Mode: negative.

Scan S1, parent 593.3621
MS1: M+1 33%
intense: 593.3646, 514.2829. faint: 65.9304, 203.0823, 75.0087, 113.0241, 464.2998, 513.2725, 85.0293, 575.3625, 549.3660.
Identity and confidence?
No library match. No formula scored well. Retention time: 299 s. Collision energy 30.

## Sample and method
Organism or sample type: Mus musculus
Acquired on: Thermo Orbitrap Exploris 120
Preparation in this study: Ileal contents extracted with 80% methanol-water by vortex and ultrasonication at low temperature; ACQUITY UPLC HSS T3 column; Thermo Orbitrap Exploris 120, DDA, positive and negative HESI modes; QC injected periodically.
Time: 8 weeks
Treatment: sodium fluoride (gavage)
Dose: 24 mg/kg
Strain: C57BL/6J
Material: ileal contents
Extract: 80% methanol-water
Data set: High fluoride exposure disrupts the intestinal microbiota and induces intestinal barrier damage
